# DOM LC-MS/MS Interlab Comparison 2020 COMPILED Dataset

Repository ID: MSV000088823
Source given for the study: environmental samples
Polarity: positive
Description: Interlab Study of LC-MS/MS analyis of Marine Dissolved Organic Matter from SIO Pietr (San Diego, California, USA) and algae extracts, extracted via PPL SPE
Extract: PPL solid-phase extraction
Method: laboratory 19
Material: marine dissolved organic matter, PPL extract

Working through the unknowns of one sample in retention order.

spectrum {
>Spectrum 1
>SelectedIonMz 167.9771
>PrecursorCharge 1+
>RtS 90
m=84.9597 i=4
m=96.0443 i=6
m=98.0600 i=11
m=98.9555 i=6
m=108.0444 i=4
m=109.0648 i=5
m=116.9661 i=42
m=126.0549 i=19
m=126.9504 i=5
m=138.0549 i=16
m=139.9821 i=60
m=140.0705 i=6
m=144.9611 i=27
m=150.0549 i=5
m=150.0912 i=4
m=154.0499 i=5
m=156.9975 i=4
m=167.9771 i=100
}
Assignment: Mass differences fit CO to 139.9821.

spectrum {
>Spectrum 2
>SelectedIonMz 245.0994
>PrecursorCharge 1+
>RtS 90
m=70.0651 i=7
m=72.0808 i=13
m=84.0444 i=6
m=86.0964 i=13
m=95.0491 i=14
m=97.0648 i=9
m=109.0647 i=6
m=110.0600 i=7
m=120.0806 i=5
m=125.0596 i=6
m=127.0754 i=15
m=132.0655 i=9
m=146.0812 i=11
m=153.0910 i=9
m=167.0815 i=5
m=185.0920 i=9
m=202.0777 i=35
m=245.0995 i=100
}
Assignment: By mass alone: 167.0815 C8H11N2O2+, 120.0806 C8H10N+, 110.0600 C6H8NO+, 109.0647 C7H9O+, 95.0491 C6H7O+, 86.0964 C5H12N+, 84.0444 C4H6NO+, 72.0808 C4H10N+, 70.0651 C4H8N+.

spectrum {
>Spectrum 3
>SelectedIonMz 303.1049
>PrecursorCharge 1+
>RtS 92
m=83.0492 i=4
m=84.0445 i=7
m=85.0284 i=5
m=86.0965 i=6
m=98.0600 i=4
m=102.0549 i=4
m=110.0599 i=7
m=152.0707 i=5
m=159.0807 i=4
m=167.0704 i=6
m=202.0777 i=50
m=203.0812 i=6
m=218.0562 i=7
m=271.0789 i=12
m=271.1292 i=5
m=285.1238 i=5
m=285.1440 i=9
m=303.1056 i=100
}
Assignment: Mass differences fit CH4O to 271.0789. By mass alone: 167.0704 C9H11O3+, 152.0707 C8H10NO2+, 110.0599 C6H8NO+, 102.0549 C4H8NO2+, 98.0600 C5H8NO+, 86.0965 C5H12N+, 85.0284 C4H5O2+, 84.0445 C4H6NO+, 83.0492 C5H7O+.

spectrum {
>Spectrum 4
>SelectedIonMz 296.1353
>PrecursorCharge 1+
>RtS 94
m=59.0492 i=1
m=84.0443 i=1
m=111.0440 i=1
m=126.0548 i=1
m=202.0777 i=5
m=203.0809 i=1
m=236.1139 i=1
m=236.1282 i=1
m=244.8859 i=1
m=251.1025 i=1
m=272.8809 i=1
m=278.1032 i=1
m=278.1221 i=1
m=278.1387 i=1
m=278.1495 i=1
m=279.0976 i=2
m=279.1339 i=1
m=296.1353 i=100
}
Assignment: Mass differences fit C2H4O2 to 236.1139. By mass alone: 126.0548 C6H8NO2+, 111.0440 C6H7O2+, 84.0443 C4H6NO+, 59.0492 C3H7O+.

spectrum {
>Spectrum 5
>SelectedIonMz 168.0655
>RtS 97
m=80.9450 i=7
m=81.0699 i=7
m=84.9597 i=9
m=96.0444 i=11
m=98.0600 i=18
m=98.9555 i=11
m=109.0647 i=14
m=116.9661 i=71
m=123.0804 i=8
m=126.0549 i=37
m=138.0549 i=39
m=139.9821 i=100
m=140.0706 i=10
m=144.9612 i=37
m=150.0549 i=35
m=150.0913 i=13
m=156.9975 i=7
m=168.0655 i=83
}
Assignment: Ion formula C8H10NO3+; adduct and structure open.

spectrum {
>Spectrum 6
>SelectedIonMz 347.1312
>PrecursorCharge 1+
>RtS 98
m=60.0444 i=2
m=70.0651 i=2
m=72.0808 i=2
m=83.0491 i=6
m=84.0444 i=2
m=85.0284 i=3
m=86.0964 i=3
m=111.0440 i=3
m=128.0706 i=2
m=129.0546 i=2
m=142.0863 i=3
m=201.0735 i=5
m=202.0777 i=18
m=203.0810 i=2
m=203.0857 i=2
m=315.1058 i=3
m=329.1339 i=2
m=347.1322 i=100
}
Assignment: Mass differences fit CH4O to 315.1058, C6H10O4 to 201.0735. By mass alone: 142.0863 C7H12NO2+, 129.0546 C6H9O3+, 128.0706 C6H10NO2+, 111.0440 C6H7O2+, 86.0964 C5H12N+, 85.0284 C4H5O2+, 84.0444 C4H6NO+, 83.0491 C5H7O+, 72.0808 C4H10N+, 70.0651 C4H8N+, 60.0444 C2H6NO+.

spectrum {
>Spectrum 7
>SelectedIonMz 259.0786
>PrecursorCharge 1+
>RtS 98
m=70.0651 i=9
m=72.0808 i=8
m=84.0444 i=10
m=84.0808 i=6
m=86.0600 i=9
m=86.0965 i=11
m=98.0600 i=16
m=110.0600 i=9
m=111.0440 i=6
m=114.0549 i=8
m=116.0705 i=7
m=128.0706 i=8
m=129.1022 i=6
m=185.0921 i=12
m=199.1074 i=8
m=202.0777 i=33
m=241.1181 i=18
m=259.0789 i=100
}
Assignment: By mass alone: 128.0706 C6H10NO2+, 116.0705 C5H10NO2+, 114.0549 C5H8NO2+, 110.0600 C6H8NO+, 98.0600 C5H8NO+, 86.0600 C4H8NO+, 84.0808 C5H10N+, 84.0444 C4H6NO+, 72.0808 C4H10N+, 70.0651 C4H8N+.

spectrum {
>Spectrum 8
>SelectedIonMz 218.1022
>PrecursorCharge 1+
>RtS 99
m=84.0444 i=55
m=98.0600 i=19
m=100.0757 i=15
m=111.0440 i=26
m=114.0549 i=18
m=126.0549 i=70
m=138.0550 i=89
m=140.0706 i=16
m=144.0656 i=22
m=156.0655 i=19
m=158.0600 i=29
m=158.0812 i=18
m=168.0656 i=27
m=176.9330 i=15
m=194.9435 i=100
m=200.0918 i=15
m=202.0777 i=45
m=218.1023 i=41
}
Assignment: Ion formula C9H16NO5+; adduct and structure open.
Ranked candidates: COCC1OC(O)C(NC(C)=O)C(O)C1O as [M+H-H2O]+ (0.08); COC1C(O)C(CO)OC(O)C1NC(C)=O as [M+H-H2O]+ (0.04); COC1C(CO)OC(O)C(NC(C)=O)C1O as [M+H-H2O]+ (0.04); COC1C2COC(O2)C(NC(C)=O)C1O as [M+H]+ (0.04); other (0.80)
Peak assignments: m/z 84.0444 C4H6NO+; m/z 98.0600 C5H8NO+; m/z 100.0757 C5H10NO+; m/z 111.0440 C6H7O2+; m/z 114.0549 C5H8NO2+; m/z 126.0549 C6H8NO2+; m/z 138.0550 C7H8NO2+; m/z 140.0706 C7H10NO2+; m/z 144.0656 C6H10NO3+; m/z 156.0655 C7H10NO3+; m/z 158.0812 C7H12NO3+; m/z 168.0656 C8H10NO3+; m/z 200.0918 C9H14NO4+; m/z 218.1023 C9H16NO5+ precursor

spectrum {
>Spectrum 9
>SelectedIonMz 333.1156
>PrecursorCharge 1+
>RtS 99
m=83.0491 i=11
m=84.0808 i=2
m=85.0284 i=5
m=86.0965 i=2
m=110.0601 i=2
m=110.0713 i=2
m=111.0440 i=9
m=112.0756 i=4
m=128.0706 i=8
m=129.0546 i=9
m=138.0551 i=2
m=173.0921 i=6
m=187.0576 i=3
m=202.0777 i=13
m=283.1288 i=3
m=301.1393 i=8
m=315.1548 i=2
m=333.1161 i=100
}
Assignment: Mass differences fit C6H10O4 to 187.0576. By mass alone: 173.0921 C7H13N2O3+, 138.0551 C7H8NO2+, 129.0546 C6H9O3+, 128.0706 C6H10NO2+, 112.0756 C6H10NO+, 111.0440 C6H7O2+, 110.0713 C5H8N3+, 110.0601 C6H8NO+, 86.0965 C5H12N+, 85.0284 C4H5O2+, 84.0808 C5H10N+, 83.0491 C5H7O+.

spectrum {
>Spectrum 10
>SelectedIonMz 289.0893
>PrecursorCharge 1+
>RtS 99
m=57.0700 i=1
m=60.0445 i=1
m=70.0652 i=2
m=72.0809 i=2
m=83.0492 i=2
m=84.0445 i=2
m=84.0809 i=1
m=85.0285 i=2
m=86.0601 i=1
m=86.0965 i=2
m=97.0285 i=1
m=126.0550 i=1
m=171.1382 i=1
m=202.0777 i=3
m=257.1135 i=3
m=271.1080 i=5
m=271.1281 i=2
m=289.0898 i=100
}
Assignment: By mass alone: 126.0550 C6H8NO2+, 97.0285 C5H5O2+, 86.0965 C5H12N+, 86.0601 C4H8NO+, 85.0285 C4H5O2+, 84.0809 C5H10N+, 84.0445 C4H6NO+, 83.0492 C5H7O+, 72.0809 C4H10N+, 70.0652 C4H8N+, 60.0445 C2H6NO+, 57.0700 C4H9+.

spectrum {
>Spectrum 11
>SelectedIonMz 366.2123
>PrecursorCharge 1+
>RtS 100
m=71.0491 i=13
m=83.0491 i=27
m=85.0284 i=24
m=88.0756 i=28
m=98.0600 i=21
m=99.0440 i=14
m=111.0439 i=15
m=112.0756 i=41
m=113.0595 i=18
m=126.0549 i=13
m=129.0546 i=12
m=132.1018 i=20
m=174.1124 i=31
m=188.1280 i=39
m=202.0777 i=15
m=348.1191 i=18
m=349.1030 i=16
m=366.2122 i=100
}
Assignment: Ion C16H32NO8+, likely [M+H]+ of C16H31NO8; structure open.
Peak assignments: m/z 71.0491 C4H7O+; m/z 83.0491 C5H7O+; m/z 85.0284 C4H5O2+; m/z 88.0756 C4H10NO+; m/z 98.0600 C5H8NO+; m/z 99.0440 C5H7O2+; m/z 111.0439 C6H7O2+; m/z 112.0756 C6H10NO+; m/z 113.0595 C6H9O2+; m/z 126.0549 C6H8NO2+; m/z 129.0546 C6H9O3+; m/z 132.1018 C6H14NO2+; m/z 174.1124 C8H16NO3+; m/z 188.1280 C9H18NO3+; m/z 366.2122 C16H32NO8+ precursor

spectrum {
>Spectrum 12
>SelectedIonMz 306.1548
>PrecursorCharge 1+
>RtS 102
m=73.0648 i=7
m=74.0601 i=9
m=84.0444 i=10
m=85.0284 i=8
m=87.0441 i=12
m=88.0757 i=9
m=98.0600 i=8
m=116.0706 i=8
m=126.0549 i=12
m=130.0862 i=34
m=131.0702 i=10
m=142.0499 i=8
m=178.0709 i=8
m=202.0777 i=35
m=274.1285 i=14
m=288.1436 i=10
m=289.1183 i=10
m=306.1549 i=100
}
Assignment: Mass differences fit H2O to 288.1436, CH4O to 274.1285. By mass alone: 142.0499 C6H8NO3+, 131.0702 C6H11O3+, 130.0862 C6H12NO2+, 126.0549 C6H8NO2+, 116.0706 C5H10NO2+, 98.0600 C5H8NO+, 88.0757 C4H10NO+, 87.0441 C4H7O2+, 85.0284 C4H5O2+, 84.0444 C4H6NO+, 74.0601 C3H8NO+, 73.0648 C4H9O+.

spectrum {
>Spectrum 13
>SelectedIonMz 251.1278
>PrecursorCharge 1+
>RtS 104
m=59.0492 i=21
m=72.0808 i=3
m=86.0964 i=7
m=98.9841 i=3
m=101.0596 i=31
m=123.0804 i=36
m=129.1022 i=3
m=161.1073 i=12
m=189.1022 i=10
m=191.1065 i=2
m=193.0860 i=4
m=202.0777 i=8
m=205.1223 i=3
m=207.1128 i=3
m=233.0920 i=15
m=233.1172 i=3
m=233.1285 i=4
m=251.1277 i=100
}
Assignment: By mass alone: 161.1073 C10H13N2+, 129.1022 C6H13N2O+, 101.0596 C5H9O2+, 86.0964 C5H12N+, 72.0808 C4H10N+, 59.0492 C3H7O+.

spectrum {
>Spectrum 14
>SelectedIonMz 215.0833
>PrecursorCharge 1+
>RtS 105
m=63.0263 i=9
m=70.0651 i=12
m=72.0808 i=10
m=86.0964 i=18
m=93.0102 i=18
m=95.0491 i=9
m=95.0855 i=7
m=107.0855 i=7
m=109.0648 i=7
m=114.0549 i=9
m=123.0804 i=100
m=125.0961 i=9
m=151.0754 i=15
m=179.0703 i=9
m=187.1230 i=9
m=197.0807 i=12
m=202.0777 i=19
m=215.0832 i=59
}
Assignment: By mass alone: 151.0754 C9H11O2+, 125.0961 C8H13O+, 114.0549 C5H8NO2+, 109.0648 C7H9O+, 107.0855 C8H11+, 95.0855 C7H11+, 95.0491 C6H7O+, 86.0964 C5H12N+, 72.0808 C4H10N+, 70.0651 C4H8N+.

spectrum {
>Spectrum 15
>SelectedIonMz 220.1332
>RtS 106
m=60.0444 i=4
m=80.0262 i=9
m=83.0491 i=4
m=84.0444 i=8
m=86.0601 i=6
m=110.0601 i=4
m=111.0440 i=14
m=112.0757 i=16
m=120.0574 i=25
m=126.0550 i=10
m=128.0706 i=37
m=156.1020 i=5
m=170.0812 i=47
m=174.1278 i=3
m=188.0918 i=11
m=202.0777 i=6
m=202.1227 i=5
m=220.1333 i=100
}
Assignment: Ion C13H18NO2+, likely [M+H]+ of C13H17NO2; structure open.
Peak assignments: m/z 60.0444 C2H6NO+; m/z 80.0262 C5H4O+•; m/z 83.0491 C5H7O+; m/z 84.0444 C4H6NO+; m/z 86.0601 C4H8NO+; m/z 110.0601 C6H8NO+; m/z 111.0440 C6H7O2+; m/z 112.0757 C6H10NO+; m/z 120.0574 C8H8O+•; m/z 126.0550 C6H8NO2+; m/z 128.0706 C6H10NO2+; m/z 156.1020 C8H14NO2+; m/z 174.1278 C12H16N+; m/z 202.1227 C13H16NO+; m/z 220.1333 C13H18NO2+ precursor

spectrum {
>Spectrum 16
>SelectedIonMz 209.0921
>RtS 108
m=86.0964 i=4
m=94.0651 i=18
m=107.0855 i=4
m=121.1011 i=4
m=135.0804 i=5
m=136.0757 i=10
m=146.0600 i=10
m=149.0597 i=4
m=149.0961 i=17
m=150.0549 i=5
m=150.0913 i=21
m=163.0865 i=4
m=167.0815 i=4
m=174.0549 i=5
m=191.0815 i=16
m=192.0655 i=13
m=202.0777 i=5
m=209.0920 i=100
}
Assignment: Tentatively Kynurenine, Nc1ccccc1C(=O)CC(N)C(=O)O or a related isomer (C10H12N2O3, [M+H]+).
Ranked candidates for C10H12N2O3 [M+H]+: Kynurenine, Nc1ccccc1C(=O)CC(N)C(=O)O (0.31); other (0.69)
Peak assignments: m/z 94.0651 C6H8N+; m/z 107.0855 C8H11+; m/z 135.0804 C9H11O+; m/z 136.0757 C8H10NO+; m/z 146.0600 C9H8NO+; m/z 149.0597 C9H9O2+; m/z 150.0549 C8H8NO2+; m/z 150.0913 C9H12NO+; m/z 163.0865 C9H11N2O+; m/z 167.0815 C8H11N2O2+; m/z 174.0549 C10H8NO2+; m/z 191.0815 C10H11N2O2+; m/z 192.0655 C10H10NO3+; m/z 209.0920 C10H13N2O3+ precursor

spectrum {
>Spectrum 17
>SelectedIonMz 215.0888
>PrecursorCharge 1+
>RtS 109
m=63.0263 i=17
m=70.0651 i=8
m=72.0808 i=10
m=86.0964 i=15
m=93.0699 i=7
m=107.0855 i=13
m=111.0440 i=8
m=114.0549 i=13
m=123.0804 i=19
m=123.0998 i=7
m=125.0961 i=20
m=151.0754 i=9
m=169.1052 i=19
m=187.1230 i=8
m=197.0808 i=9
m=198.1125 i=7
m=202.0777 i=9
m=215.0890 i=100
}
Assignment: By mass alone: 72.0808 C4H10N+, 70.0651 C4H8N+.

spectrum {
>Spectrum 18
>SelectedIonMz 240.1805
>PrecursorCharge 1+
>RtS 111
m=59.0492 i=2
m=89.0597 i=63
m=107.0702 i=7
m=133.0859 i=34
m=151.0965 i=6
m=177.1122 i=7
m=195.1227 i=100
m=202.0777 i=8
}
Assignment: Likely 3,6,9,12-Tetraoxatetradecan-1-ol, CCOCCOCCOCCOCCO (C10H22O5, [M+NH4]+).
Ranked candidates for C10H22O5 [M+NH4]+: 3,6,9,12-Tetraoxatetradecan-1-ol, CCOCCOCCOCCOCCO (0.73); other (0.27)
Peak assignments: m/z 89.0597 C4H9O2+; m/z 107.0702 C4H11O3+ from *OCCOCCO; m/z 151.0965 C6H15O4+ from *OCCOCCOCCO; m/z 177.1122 C8H17O4+; m/z 195.1227 C8H19O5+

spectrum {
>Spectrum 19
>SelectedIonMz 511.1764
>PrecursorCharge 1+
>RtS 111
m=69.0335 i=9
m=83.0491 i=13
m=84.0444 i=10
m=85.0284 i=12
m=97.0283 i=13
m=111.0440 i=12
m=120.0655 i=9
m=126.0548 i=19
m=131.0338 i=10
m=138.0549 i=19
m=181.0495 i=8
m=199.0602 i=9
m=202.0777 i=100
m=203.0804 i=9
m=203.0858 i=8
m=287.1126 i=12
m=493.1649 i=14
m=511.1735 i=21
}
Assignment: Tentative formulas, best first: C19H31N2O14+, score 0.70. If right, neutral C19H30N2O14, [M+H]+. Assuming C19H31N2O14+: assigned ions: 493.1649 C19H29N2O13+, 287.1126 C13H19O7+, 203.0858 C16H11+, 199.0602 C9H11O5+, 181.0495 C9H9O4+, 138.0549 C7H8NO2+, 131.0338 C5H7O4+, 126.0548 C6H8NO2+, 120.0655 C4H10NO3+, 111.0440 C6H7O2+, 97.0283 C5H5O2+, 85.0284 C4H5O2+, 84.0444 C4H6NO+, 83.0491 C5H7O+, 69.0335 C4H5O+. Mass differences fit H2O to 493.1649.

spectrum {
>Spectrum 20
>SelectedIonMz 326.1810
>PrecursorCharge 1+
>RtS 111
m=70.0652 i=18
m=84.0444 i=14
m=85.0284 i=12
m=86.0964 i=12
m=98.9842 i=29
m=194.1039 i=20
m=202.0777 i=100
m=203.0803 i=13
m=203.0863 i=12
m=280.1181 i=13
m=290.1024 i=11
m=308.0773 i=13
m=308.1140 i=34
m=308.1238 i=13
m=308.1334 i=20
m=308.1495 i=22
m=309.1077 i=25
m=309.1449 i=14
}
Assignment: Ion formula probably C13H28NO8+. This spectrum alone may not be enough to confirm it.

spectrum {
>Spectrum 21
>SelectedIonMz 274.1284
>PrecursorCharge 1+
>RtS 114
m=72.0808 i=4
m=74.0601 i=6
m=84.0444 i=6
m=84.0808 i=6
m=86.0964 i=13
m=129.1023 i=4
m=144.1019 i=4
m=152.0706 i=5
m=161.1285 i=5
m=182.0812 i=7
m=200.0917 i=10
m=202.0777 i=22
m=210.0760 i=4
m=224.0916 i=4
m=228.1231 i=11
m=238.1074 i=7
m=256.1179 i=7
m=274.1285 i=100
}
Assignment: Ion C12H20NO6+, likely [M+H]+ of C12H19NO6; structure open.
Peak assignments: m/z 72.0808 C4H10N+; m/z 74.0601 C3H8NO+; m/z 84.0444 C4H6NO+; m/z 84.0808 C5H10N+; m/z 86.0964 C5H12N+; m/z 144.1019 C7H14NO2+; m/z 152.0706 C8H10NO2+; m/z 182.0812 C9H12NO3+; m/z 200.0917 C9H14NO4+; m/z 210.0760 C10H12NO4+; m/z 224.0916 C11H14NO4+; m/z 228.1231 C11H18NO4+; m/z 238.1074 C12H16NO4+; m/z 256.1179 C12H18NO5+; m/z 274.1285 C12H20NO6+ precursor

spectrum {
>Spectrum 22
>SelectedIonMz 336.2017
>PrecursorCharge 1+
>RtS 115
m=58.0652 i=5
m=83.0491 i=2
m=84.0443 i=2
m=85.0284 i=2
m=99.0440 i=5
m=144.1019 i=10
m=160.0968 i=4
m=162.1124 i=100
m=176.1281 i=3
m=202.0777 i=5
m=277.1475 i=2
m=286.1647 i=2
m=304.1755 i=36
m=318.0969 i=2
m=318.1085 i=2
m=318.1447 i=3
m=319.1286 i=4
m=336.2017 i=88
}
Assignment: Ion C15H30NO7+, likely [M+H]+ of C15H29NO7; structure open.
Peak assignments: m/z 58.0652 C3H8N+; m/z 99.0440 C5H7O2+; m/z 144.1019 C7H14NO2+; m/z 162.1124 C7H16NO3+; m/z 304.1755 C14H26NO6+; m/z 336.2017 C15H30NO7+ precursor

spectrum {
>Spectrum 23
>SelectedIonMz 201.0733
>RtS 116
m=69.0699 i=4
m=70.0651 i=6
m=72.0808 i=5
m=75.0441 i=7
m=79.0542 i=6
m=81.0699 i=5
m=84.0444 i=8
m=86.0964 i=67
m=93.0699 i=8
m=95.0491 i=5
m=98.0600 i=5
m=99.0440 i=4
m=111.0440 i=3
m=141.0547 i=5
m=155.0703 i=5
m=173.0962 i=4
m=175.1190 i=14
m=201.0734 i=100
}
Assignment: By mass alone: 98.0600 C5H8NO+, 84.0444 C4H6NO+, 75.0441 C3H7O2+, 70.0651 C4H8N+, 69.0699 C5H9+.

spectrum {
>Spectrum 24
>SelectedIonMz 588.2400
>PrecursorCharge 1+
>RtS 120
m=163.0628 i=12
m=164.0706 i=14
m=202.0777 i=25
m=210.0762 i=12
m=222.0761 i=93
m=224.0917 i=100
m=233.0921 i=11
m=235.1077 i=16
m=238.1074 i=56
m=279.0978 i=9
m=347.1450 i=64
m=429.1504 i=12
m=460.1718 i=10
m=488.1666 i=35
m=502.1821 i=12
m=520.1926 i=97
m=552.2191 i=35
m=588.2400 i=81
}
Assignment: Tentative formulas, best first: C25H38N3O13+, score 0.15. Mass differences fit 2 H2O to 552.2191.

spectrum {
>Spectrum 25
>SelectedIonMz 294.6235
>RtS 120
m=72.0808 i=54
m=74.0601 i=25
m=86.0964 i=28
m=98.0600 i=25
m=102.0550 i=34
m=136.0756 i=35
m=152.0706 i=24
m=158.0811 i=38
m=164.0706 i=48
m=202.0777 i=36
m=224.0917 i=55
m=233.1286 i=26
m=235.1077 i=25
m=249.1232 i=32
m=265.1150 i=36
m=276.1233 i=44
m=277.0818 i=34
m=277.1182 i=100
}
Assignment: By mass alone: 86.0964 C5H12N+, 74.0601 C3H8NO+, 72.0808 C4H10N+.
